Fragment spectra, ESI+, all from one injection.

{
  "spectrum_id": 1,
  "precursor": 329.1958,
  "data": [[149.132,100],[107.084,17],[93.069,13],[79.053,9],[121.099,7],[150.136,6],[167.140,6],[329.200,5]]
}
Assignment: Ion C17H29O6+, likely [M+H]+ of C17H28O6; structure open. A better scan would help confirm this. Retention time: 5.4 min.
Fragment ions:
- 93.069 C7H9+
- 149.132 C11H17+

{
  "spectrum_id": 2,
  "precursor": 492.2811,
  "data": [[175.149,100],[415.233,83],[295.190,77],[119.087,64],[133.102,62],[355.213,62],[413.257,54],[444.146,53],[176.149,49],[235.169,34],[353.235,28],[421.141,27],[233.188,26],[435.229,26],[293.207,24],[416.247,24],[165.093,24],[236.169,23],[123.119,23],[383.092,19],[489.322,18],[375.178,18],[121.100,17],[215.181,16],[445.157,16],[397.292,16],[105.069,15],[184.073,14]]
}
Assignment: The ion is C23H42NO10+. A better scan would help confirm this. Retention time: 5.4 min.

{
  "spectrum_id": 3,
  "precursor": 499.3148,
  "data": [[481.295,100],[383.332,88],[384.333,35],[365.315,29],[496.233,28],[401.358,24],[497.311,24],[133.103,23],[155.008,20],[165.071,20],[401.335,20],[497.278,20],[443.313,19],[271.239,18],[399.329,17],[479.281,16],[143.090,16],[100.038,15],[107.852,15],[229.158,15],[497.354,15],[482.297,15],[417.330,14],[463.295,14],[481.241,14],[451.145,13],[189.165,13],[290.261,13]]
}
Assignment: Precursor loses 2 H2O to 463.295. Retention time: 5.3 min.

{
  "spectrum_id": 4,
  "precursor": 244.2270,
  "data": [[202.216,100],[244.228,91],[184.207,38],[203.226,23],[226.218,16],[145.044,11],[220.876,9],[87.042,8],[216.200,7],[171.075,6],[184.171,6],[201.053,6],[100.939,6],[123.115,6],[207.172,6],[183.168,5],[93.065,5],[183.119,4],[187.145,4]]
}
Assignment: Ion C14H30NO2+, likely [M+H]+ of C14H29NO2; structure open. A better scan would help confirm this. Retention time: 5.4 min.
Candidates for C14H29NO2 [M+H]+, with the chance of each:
- N-lauroylethanolamine, CCCCCCCCCCCC(=O)NCCO, p=0.31
- none of these, p=0.69
Fragment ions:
- 202.216 C12H28NO+ (C2H2O lost)
- 244.228 precursor

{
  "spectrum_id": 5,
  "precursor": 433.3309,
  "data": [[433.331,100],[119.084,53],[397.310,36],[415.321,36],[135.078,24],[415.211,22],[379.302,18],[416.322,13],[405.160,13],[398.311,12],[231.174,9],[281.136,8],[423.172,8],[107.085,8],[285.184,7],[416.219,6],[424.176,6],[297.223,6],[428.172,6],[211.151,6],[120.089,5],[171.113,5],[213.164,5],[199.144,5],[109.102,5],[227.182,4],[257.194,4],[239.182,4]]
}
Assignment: The ion is C27H45O4+. A better scan would help confirm this. Retention time: 5.3 min.

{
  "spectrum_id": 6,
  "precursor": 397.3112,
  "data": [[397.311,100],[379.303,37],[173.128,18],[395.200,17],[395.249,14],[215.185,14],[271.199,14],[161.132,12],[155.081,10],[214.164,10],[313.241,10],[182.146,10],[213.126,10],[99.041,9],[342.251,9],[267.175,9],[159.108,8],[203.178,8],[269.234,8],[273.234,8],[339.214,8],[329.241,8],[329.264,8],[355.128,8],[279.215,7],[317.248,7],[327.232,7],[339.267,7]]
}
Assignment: Tentative composition C27H41O2+. A better scan would help confirm this. Retention time: 5.3 min.

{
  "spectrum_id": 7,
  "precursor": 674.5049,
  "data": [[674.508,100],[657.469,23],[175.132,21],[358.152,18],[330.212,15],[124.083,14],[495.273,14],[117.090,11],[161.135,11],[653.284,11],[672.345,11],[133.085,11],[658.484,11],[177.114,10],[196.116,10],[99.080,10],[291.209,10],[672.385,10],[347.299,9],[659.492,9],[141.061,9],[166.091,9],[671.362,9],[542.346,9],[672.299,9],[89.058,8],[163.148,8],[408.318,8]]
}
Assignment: Tentative composition C33H72NO12+. A better scan would help confirm this. Retention time: 5.4 min.

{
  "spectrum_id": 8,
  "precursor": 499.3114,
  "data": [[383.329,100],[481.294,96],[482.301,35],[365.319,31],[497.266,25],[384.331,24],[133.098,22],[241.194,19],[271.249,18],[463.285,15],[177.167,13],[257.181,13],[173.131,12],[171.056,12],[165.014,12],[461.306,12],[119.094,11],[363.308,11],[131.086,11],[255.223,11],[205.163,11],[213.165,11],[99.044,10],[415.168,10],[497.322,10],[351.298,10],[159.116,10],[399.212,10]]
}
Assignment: Tentative composition C27H47O6S+. A better scan would help confirm this. Some main peaks are unassigned, so the spectrum may be mixed. Retention time: 5.3 min.

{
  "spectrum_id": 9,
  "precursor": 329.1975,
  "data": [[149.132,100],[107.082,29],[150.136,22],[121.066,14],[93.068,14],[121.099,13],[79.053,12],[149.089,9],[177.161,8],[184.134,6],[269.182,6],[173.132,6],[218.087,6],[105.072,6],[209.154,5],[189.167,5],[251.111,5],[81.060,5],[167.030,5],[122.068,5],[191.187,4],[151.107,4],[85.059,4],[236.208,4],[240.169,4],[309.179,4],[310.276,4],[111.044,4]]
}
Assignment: Ion C17H29O6+, likely [M+H]+ of C17H28O6; structure open. Likely class: Carboxylic acids and derivatives. A better scan would help confirm this. Retention time: 5.4 min.
Fragment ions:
- 79.053 C6H7+
- 111.044 C6H7O2+
- 149.132 C11H17+
- 173.132 C13H17+
- 209.154 C13H21O2+

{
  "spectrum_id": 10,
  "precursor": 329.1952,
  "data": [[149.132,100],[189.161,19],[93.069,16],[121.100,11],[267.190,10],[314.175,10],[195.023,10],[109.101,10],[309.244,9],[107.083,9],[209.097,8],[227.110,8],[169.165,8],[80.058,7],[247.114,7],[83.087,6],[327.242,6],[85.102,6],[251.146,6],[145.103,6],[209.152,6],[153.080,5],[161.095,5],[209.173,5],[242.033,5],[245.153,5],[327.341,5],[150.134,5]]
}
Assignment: Tentative composition C17H29O6+. Retention time: 5.3 min.
Fragment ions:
- 93.069 C7H9+
- 109.101 C8H13+
- 121.100 C9H13+
- 149.132 C11H17+
- 161.095 C11H13O+
- 209.152 C13H21O2+
- 245.153 C16H21O2+ (CH8O4 lost)

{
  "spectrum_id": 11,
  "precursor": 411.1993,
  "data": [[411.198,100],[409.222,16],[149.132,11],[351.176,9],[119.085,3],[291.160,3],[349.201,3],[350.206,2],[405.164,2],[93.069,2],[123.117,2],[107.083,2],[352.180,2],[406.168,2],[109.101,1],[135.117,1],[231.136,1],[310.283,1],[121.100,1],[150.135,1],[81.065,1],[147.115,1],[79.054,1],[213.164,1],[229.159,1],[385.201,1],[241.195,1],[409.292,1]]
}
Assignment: Ion C19H32NaO8+, likely [M+Na]+ of C19H32O8; structure open. Likely class: Carboxylic acids and derivatives. Retention time: 5.3 min.
Fragment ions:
- 79.054 C6H7+
- 93.069 C7H9+
- 109.101 C8H13+
- 119.085 C9H11+
- 123.117 C9H15+
- 135.117 C10H15+
- 149.132 C11H17+
- 213.164 C16H21+
- 229.159 C16H21O+
- 231.136 C13H20NaO2+
- 241.195 C18H25+
- 291.160 C17H23O4+
- 351.176 C17H28NaO6+ (C2H4O2 lost)
- 411.198 precursor

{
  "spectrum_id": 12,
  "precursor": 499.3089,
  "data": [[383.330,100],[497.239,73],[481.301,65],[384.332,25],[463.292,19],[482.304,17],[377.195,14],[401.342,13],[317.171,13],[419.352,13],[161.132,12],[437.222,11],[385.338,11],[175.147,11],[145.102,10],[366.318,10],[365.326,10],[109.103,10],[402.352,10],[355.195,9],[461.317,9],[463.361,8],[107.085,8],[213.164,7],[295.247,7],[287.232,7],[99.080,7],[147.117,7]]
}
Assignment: Tentative composition C27H47O6S+. A better scan would help confirm this. Some main peaks are unassigned, so the spectrum may be mixed. Retention time: 5.4 min.

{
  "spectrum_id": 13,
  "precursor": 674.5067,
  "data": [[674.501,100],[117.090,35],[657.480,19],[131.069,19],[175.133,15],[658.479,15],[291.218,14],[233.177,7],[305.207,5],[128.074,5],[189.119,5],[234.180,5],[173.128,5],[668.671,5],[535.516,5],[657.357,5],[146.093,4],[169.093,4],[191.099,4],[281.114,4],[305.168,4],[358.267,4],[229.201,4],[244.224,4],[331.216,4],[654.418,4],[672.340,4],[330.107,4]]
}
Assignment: Tentative composition C33H72NO12+. A better scan would help confirm this. Retention time: 5.4 min.

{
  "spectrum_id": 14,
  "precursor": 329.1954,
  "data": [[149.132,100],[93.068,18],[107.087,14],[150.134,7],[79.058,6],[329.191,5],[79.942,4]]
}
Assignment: Ion C17H29O6+, likely [M+H]+ of C17H28O6; structure open. A better scan would help confirm this. Retention time: 5.4 min.
Fragment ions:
- 149.132 C11H17+
- 329.191 precursor

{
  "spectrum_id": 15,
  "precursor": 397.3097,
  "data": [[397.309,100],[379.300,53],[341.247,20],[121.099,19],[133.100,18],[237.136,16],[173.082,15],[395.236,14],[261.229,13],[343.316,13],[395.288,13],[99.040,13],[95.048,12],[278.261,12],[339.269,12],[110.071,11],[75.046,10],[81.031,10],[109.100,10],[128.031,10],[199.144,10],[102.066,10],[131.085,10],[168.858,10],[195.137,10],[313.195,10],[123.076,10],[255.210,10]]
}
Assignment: Tentative composition C27H41O2+. Retention time: 5.4 min.

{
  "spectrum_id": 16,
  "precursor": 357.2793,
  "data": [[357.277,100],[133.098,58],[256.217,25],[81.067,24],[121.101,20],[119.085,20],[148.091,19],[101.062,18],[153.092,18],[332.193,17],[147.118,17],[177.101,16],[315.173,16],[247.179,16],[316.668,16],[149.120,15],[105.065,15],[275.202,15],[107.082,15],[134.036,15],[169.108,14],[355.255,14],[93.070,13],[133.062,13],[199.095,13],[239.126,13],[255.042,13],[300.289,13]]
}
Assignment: Tentative composition C24H37O2+. Retention time: 5.4 min.

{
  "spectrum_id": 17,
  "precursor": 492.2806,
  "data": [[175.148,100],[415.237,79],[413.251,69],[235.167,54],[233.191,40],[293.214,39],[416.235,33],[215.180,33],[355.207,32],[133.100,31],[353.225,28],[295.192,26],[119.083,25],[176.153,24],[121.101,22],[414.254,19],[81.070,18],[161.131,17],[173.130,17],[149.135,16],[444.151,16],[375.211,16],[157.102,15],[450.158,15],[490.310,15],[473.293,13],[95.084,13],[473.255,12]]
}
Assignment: The ion is C23H42NO10+. Retention time: 5.4 min.

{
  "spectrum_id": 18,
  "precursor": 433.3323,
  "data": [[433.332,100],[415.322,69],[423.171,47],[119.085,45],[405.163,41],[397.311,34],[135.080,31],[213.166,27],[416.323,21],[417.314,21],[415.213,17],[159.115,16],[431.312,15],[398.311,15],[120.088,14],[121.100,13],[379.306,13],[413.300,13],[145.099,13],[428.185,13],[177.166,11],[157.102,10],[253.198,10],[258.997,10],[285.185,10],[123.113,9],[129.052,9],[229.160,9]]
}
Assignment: The ion is C27H45O4+. Retention time: 5.3 min.

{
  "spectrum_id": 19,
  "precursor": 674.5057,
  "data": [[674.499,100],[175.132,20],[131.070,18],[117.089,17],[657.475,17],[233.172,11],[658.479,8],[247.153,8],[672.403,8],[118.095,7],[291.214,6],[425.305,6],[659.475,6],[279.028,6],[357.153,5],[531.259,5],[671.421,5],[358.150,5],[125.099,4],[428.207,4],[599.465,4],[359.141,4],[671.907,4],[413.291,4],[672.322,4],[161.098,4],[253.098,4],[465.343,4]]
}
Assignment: Tentative composition C33H72NO12+. A better scan would help confirm this. Retention time: 5.4 min.

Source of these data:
Species: Homo sapiens
Instrument: maXis
Study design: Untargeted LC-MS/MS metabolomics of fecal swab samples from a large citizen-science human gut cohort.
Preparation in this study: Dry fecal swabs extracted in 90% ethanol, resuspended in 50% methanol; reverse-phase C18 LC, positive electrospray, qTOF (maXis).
Material: feces
Extract: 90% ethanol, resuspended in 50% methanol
Study: AmericanGut3K dataset
Accession: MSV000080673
